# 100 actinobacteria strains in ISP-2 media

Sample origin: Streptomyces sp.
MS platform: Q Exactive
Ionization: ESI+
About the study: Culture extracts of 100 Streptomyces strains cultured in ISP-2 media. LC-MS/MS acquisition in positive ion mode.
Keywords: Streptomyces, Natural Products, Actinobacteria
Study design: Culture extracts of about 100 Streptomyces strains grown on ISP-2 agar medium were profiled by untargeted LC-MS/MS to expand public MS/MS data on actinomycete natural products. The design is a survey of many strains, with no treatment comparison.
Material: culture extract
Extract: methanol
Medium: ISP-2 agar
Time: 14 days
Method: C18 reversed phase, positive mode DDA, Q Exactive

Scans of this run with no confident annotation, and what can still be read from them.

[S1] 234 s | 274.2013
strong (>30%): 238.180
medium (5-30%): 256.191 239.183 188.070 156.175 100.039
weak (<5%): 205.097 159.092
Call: Tentatively O=C(O)CCCCCCCCCCC(=O)NCCO or a related isomer (C14H27NO4, [M+H]+).
Chance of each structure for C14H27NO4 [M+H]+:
O=C(O)CCCCCCCCCCC(=O)NCCO 0.58
something else 0.42
Peak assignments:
100.039 C4H6NO2+
156.175 C10H22N+
238.180 C14H24NO2+ loss of 2 H2O
256.191 C14H26NO3+ loss of H2O

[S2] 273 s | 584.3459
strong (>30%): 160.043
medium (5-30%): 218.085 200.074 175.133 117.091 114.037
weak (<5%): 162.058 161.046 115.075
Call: Tentative formulas, best first: C27H54NO10S+ (score 0.12, explains 92%).

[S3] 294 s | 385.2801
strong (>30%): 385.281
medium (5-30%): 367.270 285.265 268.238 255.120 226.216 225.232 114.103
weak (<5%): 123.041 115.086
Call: Tentative formulas, best first: C19H37N4O4+ (score 0.26, explains 70%). Mass differences fit H2O to 367.270. Low-mass fragments fit 115.086 C5H11N2O+, 114.103 C5H12N3+.

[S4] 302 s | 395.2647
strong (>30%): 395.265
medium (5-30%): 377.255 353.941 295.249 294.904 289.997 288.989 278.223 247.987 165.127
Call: Composition C20H35N4O4+; not identified further. A better scan would help confirm this.

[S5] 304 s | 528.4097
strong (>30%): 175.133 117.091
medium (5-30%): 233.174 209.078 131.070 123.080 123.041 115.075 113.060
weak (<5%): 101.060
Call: Ion C26H58NO9+, likely [M+NH4]+ of C26H54O9; structure open. Likely class: Organooxygen compounds.
Chance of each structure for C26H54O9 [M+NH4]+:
CCOCC(C)OCC(C)OCC(C)OCC(C)OCC(C)OCC(C)OCC(C)OCC(C)O 0.24
CCOC(C)COC(C)COC(C)COC(C)COC(C)COC(C)COC(C)COC(C)CO 0.15
something else 0.61
Peak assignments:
101.060 C5H9O2+
113.060 C6H9O2+
115.075 C6H11O2+
117.091 C6H13O2+
123.080 C8H11O+
131.070 C6H11O3+
175.133 C9H19O3+
233.174 C12H25O4+

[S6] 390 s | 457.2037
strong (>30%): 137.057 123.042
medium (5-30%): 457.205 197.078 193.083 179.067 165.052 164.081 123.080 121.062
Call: Ion C20H34NaO10+, likely [M+Na]+ of C20H34O10; structure open.
Peak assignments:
121.062 C6H10NaO+
123.042 C5H8NaO2+
123.080 C8H11O+
137.057 C6H10NaO2+
165.052 C7H10NaO3+
179.067 C8H12NaO3+
193.083 C9H14NaO3+
197.078 C8H14NaO4+
457.205 precursor

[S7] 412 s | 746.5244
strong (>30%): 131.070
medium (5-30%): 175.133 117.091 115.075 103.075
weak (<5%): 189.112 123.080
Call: Ion C36H76NO14+, likely [M+NH4]+ of C36H72O14; structure open.
Chance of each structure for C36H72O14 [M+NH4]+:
CC(O)COC(C)COC(C)COC(C)COC(C)COC(C)COC(C)COC(C)COC(C)COC(C)COC(C)COC(C)C(=O)O (in silico) 0.10
CC(O)COC(C)COC(C)COC(C)COC(C)COC(C)COC(C)COC(C)COC(C)COC(C)COC(C)COCCC(=O)O 0.05
something else 0.85
Peak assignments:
103.075 C5H11O2+
115.075 C6H11O2+
117.091 C6H13O2+
123.080 C8H11O+
131.070 C6H11O3+
175.133 C9H19O3+

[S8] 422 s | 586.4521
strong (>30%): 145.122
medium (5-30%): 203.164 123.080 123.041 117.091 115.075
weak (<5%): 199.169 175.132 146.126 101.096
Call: Ion formula probably C29H64NO10+.
Peak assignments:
115.075 C6H11O2+
117.091 C6H13O2+
123.080 C8H11O+
145.122 C8H17O2+
175.132 C9H19O3+
199.169 C12H23O2+
203.164 C11H23O3+

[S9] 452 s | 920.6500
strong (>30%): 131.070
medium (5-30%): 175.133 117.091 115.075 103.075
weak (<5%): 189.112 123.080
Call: Ion formula probably C45H94NO17+.
Chance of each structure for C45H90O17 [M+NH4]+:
CC(O)COC(C)COC(C)COC(C)COC(C)COC(C)COC(C)COC(C)COC(C)COC(C)COC(C)COC(C)COC(C)COC(C)COC(C)C(=O)O (in silico) 0.12
CC(O)COC(C)COC(C)COC(C)COC(C)COC(C)COC(C)COC(C)COC(C)COC(C)COC(C)COC(C)COC(C)COC(C)COCCC(=O)O 0.05
something else 0.83
Peak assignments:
103.075 C5H11O2+
115.075 C6H11O2+
117.091 C6H13O2+
131.070 C6H11O3+
175.133 C9H19O3+

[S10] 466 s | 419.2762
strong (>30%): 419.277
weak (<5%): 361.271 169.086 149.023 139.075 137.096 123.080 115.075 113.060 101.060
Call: Ion C23H40NaO5+, likely [M+Na]+ of C23H40O5; structure open. Another ion of the same compound would help confirm this.
Peak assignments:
101.060 C5H9O2+
113.060 C6H9O2+
115.075 C6H11O2+
123.080 C8H11O+
137.096 C9H13O+
139.075 C8H11O2+
149.023 C8H5O3+
169.086 C9H13O3+
361.271 C21H38NaO3+ loss of C2H2O2
419.277 precursor
